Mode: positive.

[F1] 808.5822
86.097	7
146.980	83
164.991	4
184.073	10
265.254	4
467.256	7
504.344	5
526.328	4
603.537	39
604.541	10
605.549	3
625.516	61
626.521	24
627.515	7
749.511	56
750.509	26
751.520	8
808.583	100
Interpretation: C44H84NNaO8P+; most likely C44H84NO8P as [M+Na]+. No structure assigned. Likely class: Glycerophospholipids. Elutes at 619 s.
Peak formulas, by exact mass: 86.097 C5H12N+; 146.980 C2H5NaO4P+; 164.991 C2H7NaO5P+; 750.509 C41H76NaO8P+•; 751.520 C41H77NaO8P+ loss of C3H7N; 808.583 precursor

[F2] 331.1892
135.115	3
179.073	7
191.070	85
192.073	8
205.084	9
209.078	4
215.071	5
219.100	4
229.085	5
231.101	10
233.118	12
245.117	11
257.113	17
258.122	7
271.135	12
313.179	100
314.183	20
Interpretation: C20H27O4+; most likely C20H26O4 as [M+H]+. No structure assigned. Elutes at 483 s.
Possible structures for C20H26O4 [M+H]+ (probability): Cannabidivarinic acid, C=C(C)C1CCC(C)=CC1c1c(O)cc(CCC)c(C(=O)O)c1O (16%); CCCc1cc2c(c(O)c1C(=O)O)C1C=C(C)CCC1C(C)(C)O2 (5%); Cannabichromevarinic acid, CCCc1cc2c(c(O)c1C(=O)O)C=CC(C)(CCC=C(C)C)O2 (4%); CCCc1cc(O)c2c(c1C(=O)O)OC(C)(C)C1CC=C(C)CC21 (4%); other (71%)
Peak formulas, by exact mass: 191.070 C11H11O3+ loss of C9H16O; 205.084 C12H13O3+ loss of C8H14O; 219.100 C13H15O3+ loss of C7H12O; 229.085 C14H13O3+ loss of C6H14O; 231.101 C14H15O3+ loss of C6H12O; 245.117 C15H17O3+ loss of C5H10O; 313.179 C20H25O3+ loss of H2O

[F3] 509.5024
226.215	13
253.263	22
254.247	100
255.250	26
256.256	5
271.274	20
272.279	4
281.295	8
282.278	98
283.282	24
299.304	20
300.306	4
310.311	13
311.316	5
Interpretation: [M+H]+ of C32H64N2O2; a weak lead is N-[2-(tetradecanoylamino)ethyl]hexadecanamide, CCCCCCCCCCCCCCCC(=O)NCCNC(=O)CCCCCCCCCCCCC or something close to it. Likely class: Fatty Acyls. Elutes at 669 s.
Possible structures for C32H64N2O2 [M+H]+ (probability): N-[2-(tetradecanoylamino)ethyl]hexadecanamide, CCCCCCCCCCCCCCCC(=O)NCCNC(=O)CCCCCCCCCCCCC (50%); other (50%)
Peak formulas, by exact mass: 226.215 C14H28NO+; 253.263 C16H33N2+; 254.247 C16H32NO+; 271.274 C16H35N2O+; 281.295 C18H37N2+; 282.278 C18H36NO+; 299.304 C18H39N2O+

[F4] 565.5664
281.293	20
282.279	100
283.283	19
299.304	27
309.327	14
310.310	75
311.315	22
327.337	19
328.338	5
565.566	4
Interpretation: [M+H]+ of C36H72N2O2; a weak lead is N-[2-(hexadecanoylamino)ethyl]octadecanamide, CCCCCCCCCCCCCCCCCC(=O)NCCNC(=O)CCCCCCCCCCCCCCC or something close to it. Likely class: Fatty Acyls. Elutes at 546 s.
Possible structures for C36H72N2O2 [M+H]+ (probability): N-[2-(hexadecanoylamino)ethyl]octadecanamide, CCCCCCCCCCCCCCCCCC(=O)NCCNC(=O)CCCCCCCCCCCCCCC (43%); other (57%)
Peak formulas, by exact mass: 281.293 C18H37N2+; 282.279 C18H36NO+; 299.304 C18H39N2O+; 309.327 C20H41N2+; 310.310 C20H40NO+; 327.337 C20H43N2O+; 565.566 precursor

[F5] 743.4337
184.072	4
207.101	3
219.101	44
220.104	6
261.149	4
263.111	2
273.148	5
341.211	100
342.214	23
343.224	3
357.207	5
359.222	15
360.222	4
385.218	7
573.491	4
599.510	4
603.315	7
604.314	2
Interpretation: No annotation. Elutes at 473 s.

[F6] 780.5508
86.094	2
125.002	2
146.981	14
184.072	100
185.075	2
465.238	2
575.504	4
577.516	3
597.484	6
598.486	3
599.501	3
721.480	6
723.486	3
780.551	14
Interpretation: Best ion formula, uncertain: C42H80NNaO8P+. Likely class: Glycerophospholipids. Elutes at 561 s.
Peak formulas, by exact mass: 146.981 C2H5NaO4P+; 780.551 precursor

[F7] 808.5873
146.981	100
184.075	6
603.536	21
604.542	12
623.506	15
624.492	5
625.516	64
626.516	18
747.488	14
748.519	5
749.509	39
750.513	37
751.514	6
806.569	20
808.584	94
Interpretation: Ion formula C44H84NNaO8P+; adduct and structure open. Likely class: Glycerophospholipids. Elutes at 580 s.
Peak formulas, by exact mass: 146.981 C2H5NaO4P+; 184.075 C12H10NO+; 748.519 C41H76NNaO7P+ loss of C3H8O; 749.509 C41H75NaO8P+ loss of C3H9N; 750.513 C41H76NaO8P+•; 808.584 precursor

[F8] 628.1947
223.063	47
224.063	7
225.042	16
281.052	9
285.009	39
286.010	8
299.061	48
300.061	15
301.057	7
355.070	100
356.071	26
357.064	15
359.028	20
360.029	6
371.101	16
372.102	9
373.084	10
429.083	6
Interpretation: Likely siloxane background ion. Elutes at 572 s.

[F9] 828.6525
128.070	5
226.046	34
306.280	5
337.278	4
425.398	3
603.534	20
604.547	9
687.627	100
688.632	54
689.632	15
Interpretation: Best ion formula, uncertain: C47H91NO8P+. Elutes at 593 s.
Peak formulas, by exact mass: 128.070 C6H10NO2+; 226.046 C6H13NO6P+; 603.534 C39H71O4+; 687.627 C45H83O4+ loss of C2H8NO4P; 688.632 C41H87NO4P+ loss of C6H4O4

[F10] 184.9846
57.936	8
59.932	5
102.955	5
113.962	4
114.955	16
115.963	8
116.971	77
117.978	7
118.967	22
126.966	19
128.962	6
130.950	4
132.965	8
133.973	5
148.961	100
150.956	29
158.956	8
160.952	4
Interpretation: Likely inorganic or metal-containing ion. Elutes at 794 s.

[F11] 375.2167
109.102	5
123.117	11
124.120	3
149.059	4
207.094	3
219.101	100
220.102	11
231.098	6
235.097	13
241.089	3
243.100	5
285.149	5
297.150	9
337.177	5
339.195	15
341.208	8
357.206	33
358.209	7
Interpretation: C22H31O5+; most likely C22H30O5 as [M+H]+. No structure assigned. Elutes at 456 s.
Possible structures for C22H30O5 [M+H]+ (probability): C=C(C)C1CCC(C)(O)C2Oc3cc(CCCCC)c(C(=O)O)c(O)c3C12 (12%); CCCCCc1cc2c(c(O)c1C(=O)O)C1C=C(C)CCC1(O)C(C)(C)O2 (10%); Cannabielsoic acid B, C=C(C)C1CCC(C)(O)C2Oc3c(C(=O)O)c(CCCCC)cc(O)c3C12 (9%); other (69%)
Peak formulas, by exact mass: 109.102 C8H13+; 123.117 C9H15+; 149.059 C9H9O2+; 219.101 C13H15O3+ loss of C9H16O2; 243.100 C15H15O3+ loss of C7H16O2; 339.195 C22H27O3+ loss of 2 H2O; 357.206 C22H29O4+ loss of H2O

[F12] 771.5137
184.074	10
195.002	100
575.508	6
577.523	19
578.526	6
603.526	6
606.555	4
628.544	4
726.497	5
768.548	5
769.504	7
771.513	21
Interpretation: Ion formula C42H76O10P+; adduct and structure open. A better scan would help confirm this. Some main peaks are unassigned, so the spectrum may be mixed. Elutes at 655 s.

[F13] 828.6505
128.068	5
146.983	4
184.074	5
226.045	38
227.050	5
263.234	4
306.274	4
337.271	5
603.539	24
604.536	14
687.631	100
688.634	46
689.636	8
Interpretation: Best ion formula, uncertain: C47H91NO8P+. A better scan would help confirm this. Elutes at 592 s.

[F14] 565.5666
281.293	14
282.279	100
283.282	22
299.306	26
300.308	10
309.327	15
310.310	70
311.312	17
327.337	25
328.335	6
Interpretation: [M+H]+ of C36H72N2O2; a weak lead is N-[2-(hexadecanoylamino)ethyl]octadecanamide, CCCCCCCCCCCCCCCCCC(=O)NCCNC(=O)CCCCCCCCCCCCCCC or something close to it. Likely class: Fatty Acyls. Elutes at 550 s.
Possible structures for C36H72N2O2 [M+H]+ (probability): N-[2-(hexadecanoylamino)ethyl]octadecanamide, CCCCCCCCCCCCCCCCCC(=O)NCCNC(=O)CCCCCCCCCCCCCCC (43%); other (57%)
Peak formulas, by exact mass: 281.293 C18H37N2+; 282.279 C18H36NO+; 299.306 C18H39N2O+; 309.327 C20H41N2+; 310.310 C20H40NO+; 327.337 C20H43N2O+

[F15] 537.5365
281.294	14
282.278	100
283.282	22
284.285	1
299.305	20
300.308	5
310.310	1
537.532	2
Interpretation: [M+H]+ of C34H68N2O2; a weak lead is N-[2-(hexadecanoylamino)ethyl]hexadecanamide, CCCCCCCCCCCCCCCC(=O)NCCNC(=O)CCCCCCCCCCCCCCC or something close to it. Likely class: Fatty Acyls. Elutes at 720 s.
Possible structures for C34H68N2O2 [M+H]+ (probability): N-[2-(hexadecanoylamino)ethyl]hexadecanamide, CCCCCCCCCCCCCCCC(=O)NCCNC(=O)CCCCCCCCCCCCCCC (68%); other (32%)
Peak formulas, by exact mass: 281.294 C18H37N2+; 282.278 C18H36NO+; 299.305 C18H39N2O+; 537.532 precursor

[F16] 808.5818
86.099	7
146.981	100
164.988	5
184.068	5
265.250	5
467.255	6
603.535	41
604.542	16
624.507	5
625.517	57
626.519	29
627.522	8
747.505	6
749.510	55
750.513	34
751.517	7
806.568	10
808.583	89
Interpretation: C44H84NNaO8P+; most likely C44H84NO8P as [M+Na]+. No structure assigned. Likely class: Glycerophospholipids. Elutes at 586 s.
Peak formulas, by exact mass: 146.981 C2H5NaO4P+; 749.510 C41H75NaO8P+ loss of C3H9N; 750.513 C41H76NaO8P+•; 808.583 precursor

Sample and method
Source given for the study: food metagenome
Acquired on: maXis
Study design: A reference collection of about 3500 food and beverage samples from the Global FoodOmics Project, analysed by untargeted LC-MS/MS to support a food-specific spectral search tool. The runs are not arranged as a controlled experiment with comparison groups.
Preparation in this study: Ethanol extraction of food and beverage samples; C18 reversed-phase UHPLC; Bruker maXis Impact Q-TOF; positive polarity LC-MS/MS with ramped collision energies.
Extract: ethanol
Material: food and beverage
Method: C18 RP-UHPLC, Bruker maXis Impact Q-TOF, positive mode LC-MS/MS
Title: Global Foodomics dataset 3500
MassIVE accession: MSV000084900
